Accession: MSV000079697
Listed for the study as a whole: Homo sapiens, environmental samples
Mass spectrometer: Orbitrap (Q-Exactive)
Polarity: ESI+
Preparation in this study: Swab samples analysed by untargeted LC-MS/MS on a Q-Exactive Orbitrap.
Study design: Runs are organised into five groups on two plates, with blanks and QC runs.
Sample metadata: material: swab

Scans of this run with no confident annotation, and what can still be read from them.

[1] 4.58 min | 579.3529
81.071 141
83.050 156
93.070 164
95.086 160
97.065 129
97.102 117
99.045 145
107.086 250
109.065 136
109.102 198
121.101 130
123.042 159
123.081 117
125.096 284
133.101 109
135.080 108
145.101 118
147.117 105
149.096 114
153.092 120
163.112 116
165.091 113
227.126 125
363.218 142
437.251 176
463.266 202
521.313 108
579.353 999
Ion formula probably C32H51O9+. A better scan would help confirm this. Estimated probability 0.82.
Assigned peaks: 81.071 = C6H9+ | 83.050 = C5H7O+ | 93.070 = C7H9+ | 95.086 = C7H11+ | 97.065 = C6H9O+ | 97.102 = C7H13+ | 99.045 = C5H7O2+ | 107.086 = C8H11+ | 109.065 = C7H9O+ | 109.102 = C8H13+ | 133.101 = C10H13+ | 145.101 = C11H13+ | 147.117 = C11H15+ | 149.096 = C10H13O+ | 153.092 = C9H13O2+ | 163.112 = C11H15O+ | 165.091 = C10H13O2+ | 363.218 = C21H31O5+ | 521.313 = C29H45O8+ (C3H6O lost) | 579.353 = C32H51O9+ precursor

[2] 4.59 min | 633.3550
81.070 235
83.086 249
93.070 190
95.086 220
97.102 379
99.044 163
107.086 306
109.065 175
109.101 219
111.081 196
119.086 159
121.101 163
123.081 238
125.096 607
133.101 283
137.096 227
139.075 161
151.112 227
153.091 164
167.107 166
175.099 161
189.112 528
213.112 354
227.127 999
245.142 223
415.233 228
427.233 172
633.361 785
By mass alone: 133.101 C10H13+, 119.086 C9H11+, 111.081 C7H11O+, 109.101 C8H13+, 109.065 C7H9O+, 107.086 C8H11+, 99.044 C5H7O2+, 97.102 C7H13+, 95.086 C7H11+, 93.070 C7H9+, 83.086 C6H11+, 81.070 C6H9+. Tentative formulas, best first: C35H54O8P+ (96% of fragment height). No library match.

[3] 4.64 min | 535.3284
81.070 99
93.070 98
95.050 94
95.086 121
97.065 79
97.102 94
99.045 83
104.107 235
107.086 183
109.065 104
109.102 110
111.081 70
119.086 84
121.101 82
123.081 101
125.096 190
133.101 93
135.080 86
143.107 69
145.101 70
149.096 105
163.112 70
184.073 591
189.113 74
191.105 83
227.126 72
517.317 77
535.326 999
By mass alone: 163.112 C11H15O+, 145.101 C11H13+, 143.107 C8H15O2+, 133.101 C10H13+, 119.086 C9H11+, 111.081 C7H11O+, 109.102 C8H13+, 109.065 C7H9O+, 107.086 C8H11+, 104.107 C5H14NO+, 99.045 C5H7O2+, 97.102 C7H13+, 97.065 C6H9O+, 95.086 C7H11+, 95.050 C6H7O+, 93.070 C7H9+, 81.070 C6H9+. Commonly read as 104.107 (choline), though other structures fit. Tentative formulas, best first: C31H43N4O4+ (100% of fragment height). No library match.

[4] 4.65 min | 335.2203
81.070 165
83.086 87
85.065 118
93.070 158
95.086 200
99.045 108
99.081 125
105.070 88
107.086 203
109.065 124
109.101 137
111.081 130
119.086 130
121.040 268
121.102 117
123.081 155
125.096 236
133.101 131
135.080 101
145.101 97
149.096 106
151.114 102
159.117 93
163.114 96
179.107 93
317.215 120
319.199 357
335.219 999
By mass alone: 159.117 C12H15+, 149.096 C10H13O+, 145.101 C11H13+, 133.101 C10H13+, 119.086 C9H11+, 111.081 C7H11O+, 109.101 C8H13+, 109.065 C7H9O+, 107.086 C8H11+, 105.070 C8H9+, 99.081 C6H11O+, 99.045 C5H7O2+, 95.086 C7H11+, 93.070 C7H9+, 85.065 C5H9O+, 83.086 C6H11+, 81.070 C6H9+. No formula scored well. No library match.

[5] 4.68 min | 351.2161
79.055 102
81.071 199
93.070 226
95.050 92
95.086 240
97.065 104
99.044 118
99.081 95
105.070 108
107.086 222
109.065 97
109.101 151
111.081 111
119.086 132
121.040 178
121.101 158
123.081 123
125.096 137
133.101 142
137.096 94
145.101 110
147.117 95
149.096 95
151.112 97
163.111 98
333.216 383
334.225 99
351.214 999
By mass alone: 149.096 C10H13O+, 147.117 C11H15+, 145.101 C11H13+, 137.096 C9H13O+, 133.101 C10H13+, 119.086 C9H11+, 111.081 C7H11O+, 109.101 C8H13+, 109.065 C7H9O+, 107.086 C8H11+, 105.070 C8H9+, 99.081 C6H11O+, 99.044 C5H7O2+, 97.065 C6H9O+, 95.086 C7H11+, 95.050 C6H7O+, 93.070 C7H9+, 81.071 C6H9+, 79.055 C6H7+. No formula scored well. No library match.

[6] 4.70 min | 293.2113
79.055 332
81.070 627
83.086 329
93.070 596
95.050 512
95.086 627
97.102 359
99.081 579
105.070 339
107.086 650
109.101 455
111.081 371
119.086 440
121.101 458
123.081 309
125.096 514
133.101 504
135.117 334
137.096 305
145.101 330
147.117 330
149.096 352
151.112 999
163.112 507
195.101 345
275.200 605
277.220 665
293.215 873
Precursor loses H2O to 275.200. By mass alone: 147.117 C11H15+, 145.101 C11H13+, 137.096 C9H13O+, 135.117 C10H15+, 133.101 C10H13+, 119.086 C9H11+, 111.081 C7H11O+, 109.101 C8H13+, 107.086 C8H11+, 105.070 C8H9+, 99.081 C6H11O+, 97.102 C7H13+, 95.086 C7H11+, 95.050 C6H7O+, 93.070 C7H9+, 83.086 C6H11+, 81.070 C6H9+, 79.055 C6H7+. No formula scored well. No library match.

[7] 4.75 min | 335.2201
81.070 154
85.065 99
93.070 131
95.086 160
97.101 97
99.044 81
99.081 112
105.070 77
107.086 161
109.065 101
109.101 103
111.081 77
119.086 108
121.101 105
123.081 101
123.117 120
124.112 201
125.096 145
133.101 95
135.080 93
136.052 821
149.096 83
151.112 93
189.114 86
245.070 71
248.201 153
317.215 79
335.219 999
By mass alone: 133.101 C10H13+, 124.112 C8H14N+, 123.117 C9H15+, 119.086 C9H11+, 111.081 C7H11O+, 109.101 C8H13+, 109.065 C7H9O+, 107.086 C8H11+, 105.070 C8H9+, 99.081 C6H11O+, 99.044 C5H7O2+, 97.101 C7H13+, 95.086 C7H11+, 93.070 C7H9+, 85.065 C5H9O+, 81.070 C6H9+. No formula scored well. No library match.

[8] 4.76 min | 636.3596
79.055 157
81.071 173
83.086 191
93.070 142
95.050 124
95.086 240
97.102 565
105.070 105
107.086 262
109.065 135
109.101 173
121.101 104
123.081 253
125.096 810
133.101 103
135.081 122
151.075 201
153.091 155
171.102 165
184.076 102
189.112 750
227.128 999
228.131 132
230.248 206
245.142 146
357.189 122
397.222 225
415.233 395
Ion formula probably C30H54NO13+. Estimated probability 0.86.
Assigned peaks: 79.055 = C6H7+ | 81.071 = C6H9+ | 83.086 = C6H11+ | 93.070 = C7H9+ | 95.050 = C6H7O+ | 95.086 = C7H11+ | 97.102 = C7H13+ | 105.070 = C8H9+ | 107.086 = C8H11+ | 109.065 = C7H9O+ | 109.101 = C8H13+ | 133.101 = C10H13+ | 151.075 = C9H11O2+ | 153.091 = C9H13O2+ | 171.102 = C9H15O3+ | 184.076 = C12H10NO+ | 189.112 = C9H17O4+ | 227.128 = C12H19O4+ | 230.248 = C14H32NO+ | 245.142 = C15H19NO2+• | 357.189 = C18H29O7+ | 397.222 = C21H33O7+ | 415.233 = C21H35O8+

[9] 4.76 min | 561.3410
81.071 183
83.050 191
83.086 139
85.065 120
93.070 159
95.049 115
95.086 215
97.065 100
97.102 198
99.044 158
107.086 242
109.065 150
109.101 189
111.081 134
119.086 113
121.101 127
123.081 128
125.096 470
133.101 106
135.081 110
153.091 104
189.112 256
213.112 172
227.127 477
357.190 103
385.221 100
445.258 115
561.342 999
C30H50NaO8+; most likely C30H50O8 as [M+Na]+. No structure assigned. A better scan would help confirm this. Estimated probability 0.73.
Assigned peaks: 81.071 = C6H9+ | 83.050 = C5H7O+ | 83.086 = C6H11+ | 85.065 = C5H9O+ | 93.070 = C7H9+ | 95.049 = C6H7O+ | 95.086 = C7H11+ | 97.065 = C6H9O+ | 97.102 = C7H13+ | 99.044 = C5H7O2+ | 107.086 = C8H11+ | 109.065 = C7H9O+ | 109.101 = C8H13+ | 111.081 = C7H11O+ | 119.086 = C9H11+ | 133.101 = C10H13+ | 153.091 = C9H13O2+ | 189.112 = C9H17O4+ | 213.112 = C11H17O4+ | 227.127 = C12H19O4+ | 445.258 = C24H38NaO6+ (C6H12O2 lost) | 561.342 = C30H50NaO8+ precursor

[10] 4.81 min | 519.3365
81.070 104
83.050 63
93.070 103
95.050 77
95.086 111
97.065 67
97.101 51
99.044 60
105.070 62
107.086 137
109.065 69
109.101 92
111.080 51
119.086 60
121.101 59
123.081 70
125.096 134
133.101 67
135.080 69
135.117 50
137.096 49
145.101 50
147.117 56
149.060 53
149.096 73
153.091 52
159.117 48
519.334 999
By mass alone: 159.117 C12H15+, 149.096 C10H13O+, 147.117 C11H15+, 145.101 C11H13+, 135.117 C10H15+, 133.101 C10H13+, 119.086 C9H11+, 111.080 C7H11O+, 109.101 C8H13+, 109.065 C7H9O+, 107.086 C8H11+, 105.070 C8H9+, 99.044 C5H7O2+, 97.101 C7H13+, 97.065 C6H9O+, 95.086 C7H11+, 95.050 C6H7O+, 93.070 C7H9+, 83.050 C5H7O+, 81.070 C6H9+. No formula scored well. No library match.

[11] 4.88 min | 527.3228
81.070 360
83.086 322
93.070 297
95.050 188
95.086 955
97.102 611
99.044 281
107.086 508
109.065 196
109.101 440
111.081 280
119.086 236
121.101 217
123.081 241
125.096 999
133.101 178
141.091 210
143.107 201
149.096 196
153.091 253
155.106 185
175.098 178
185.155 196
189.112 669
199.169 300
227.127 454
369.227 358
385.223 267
By mass alone: 149.096 C10H13O+, 143.107 C8H15O2+, 141.091 C8H13O2+, 133.101 C10H13+, 119.086 C9H11+, 111.081 C7H11O+, 109.101 C8H13+, 109.065 C7H9O+, 107.086 C8H11+, 99.044 C5H7O2+, 97.102 C7H13+, 95.086 C7H11+, 95.050 C6H7O+, 93.070 C7H9+, 83.086 C6H11+, 81.070 C6H9+. Tentative formulas, best first: C28H47O9+ (100% of fragment height). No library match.

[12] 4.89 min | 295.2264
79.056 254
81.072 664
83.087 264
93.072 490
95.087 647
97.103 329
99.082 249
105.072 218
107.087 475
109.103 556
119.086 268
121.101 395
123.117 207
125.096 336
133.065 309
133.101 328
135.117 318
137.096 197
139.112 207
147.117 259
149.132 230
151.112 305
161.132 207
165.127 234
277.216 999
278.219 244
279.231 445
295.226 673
C18H31O3+; most likely C18H30O3 as [M+H]+. No structure assigned. A better scan would help confirm this. Estimated probability 0.76.
Assigned peaks: 119.086 = C9H11+ (C9H20O3 lost) | 123.117 = C9H15+ (C9H16O3 lost) | 133.065 = C9H9O+ (C9H22O2 lost) | 133.101 = C10H13+ (C8H18O3 lost) | 135.117 = C10H15+ (C8H16O3 lost) | 137.096 = C9H13O+ (C9H18O2 lost) | 139.112 = C9H15O+ (C9H16O2 lost) | 147.117 = C11H15+ (C7H16O3 lost) | 149.132 = C11H17+ (C7H14O3 lost) | 151.112 = C10H15O+ (C8H16O2 lost) | 161.132 = C12H17+ (C6H14O3 lost) | 165.127 = C11H17O+ (C7H14O2 lost) | 277.216 = C18H29O2+ (H2O lost) | 295.226 = C18H31O3+ precursor

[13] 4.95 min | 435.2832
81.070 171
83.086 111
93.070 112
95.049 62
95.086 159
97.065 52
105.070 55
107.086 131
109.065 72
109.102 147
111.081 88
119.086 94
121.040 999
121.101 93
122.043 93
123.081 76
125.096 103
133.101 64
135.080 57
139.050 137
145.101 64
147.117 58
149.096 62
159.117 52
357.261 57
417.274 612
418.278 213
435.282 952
Precursor loses H2O to 417.274. By mass alone: 159.117 C12H15+, 147.117 C11H15+, 145.101 C11H13+, 139.050 C6H7N2O2+, 133.101 C10H13+, 119.086 C9H11+, 111.081 C7H11O+, 109.102 C8H13+, 109.065 C7H9O+, 107.086 C8H11+, 105.070 C8H9+, 97.065 C6H9O+, 95.086 C7H11+, 95.049 C6H7O+, 93.070 C7H9+, 83.086 C6H11+, 81.070 C6H9+. Tentative formulas, best first: C24H39N2O5+ (90% of fragment height). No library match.

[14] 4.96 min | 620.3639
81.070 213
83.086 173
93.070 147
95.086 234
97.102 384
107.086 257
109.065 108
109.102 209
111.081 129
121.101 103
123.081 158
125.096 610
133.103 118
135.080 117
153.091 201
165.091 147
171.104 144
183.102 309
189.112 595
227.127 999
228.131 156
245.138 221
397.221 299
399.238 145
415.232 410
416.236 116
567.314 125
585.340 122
Ion formula probably C30H54NO12+.
Assigned peaks: 81.070 = C6H9+ | 83.086 = C6H11+ | 93.070 = C7H9+ | 95.086 = C7H11+ | 97.102 = C7H13+ | 107.086 = C8H11+ | 109.065 = C7H9O+ | 109.102 = C8H13+ | 111.081 = C7H11O+ | 153.091 = C9H13O2+ | 165.091 = C10H13O2+ | 171.104 = C12H13N+• | 183.102 = C10H15O3+ | 189.112 = C9H17O4+ | 227.127 = C12H19O4+ | 245.138 = C12H21O5+ | 397.221 = C21H33O7+ | 399.238 = C21H35O7+ | 415.232 = C21H35O8+ | 567.314 = C30H47O10+ (2 H2O + NH3 lost)

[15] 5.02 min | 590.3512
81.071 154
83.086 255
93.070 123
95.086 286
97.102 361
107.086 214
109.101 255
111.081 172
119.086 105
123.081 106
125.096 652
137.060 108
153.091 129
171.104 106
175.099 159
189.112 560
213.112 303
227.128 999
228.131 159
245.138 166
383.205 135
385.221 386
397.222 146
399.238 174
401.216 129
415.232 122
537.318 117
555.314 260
Ion formula probably C29H52NO11+. A better scan would help confirm this. Estimated probability 0.69.
Assigned peaks: 81.071 = C6H9+ | 83.086 = C6H11+ | 93.070 = C7H9+ | 95.086 = C7H11+ | 97.102 = C7H13+ | 107.086 = C8H11+ | 109.101 = C8H13+ | 111.081 = C7H11O+ | 119.086 = C9H11+ | 137.060 = C8H9O2+ | 153.091 = C9H13O2+ | 171.104 = C12H13N+• | 175.099 = C11H13NO+• | 189.112 = C9H17O4+ | 213.112 = C11H17O4+ | 227.128 = C12H19O4+ | 245.138 = C12H21O5+ | 383.205 = C20H31O7+ | 385.221 = C20H33O7+ | 397.222 = C21H33O7+ (C8H19NO4 lost) | 399.238 = C21H35O7+ (C8H17NO4 lost) | 401.216 = C20H33O8+ (C9H19NO3 lost) | 415.232 = C21H35O8+ (C8H17NO3 lost) | 555.314 = C29H47O10+ (H2O + NH3 lost)
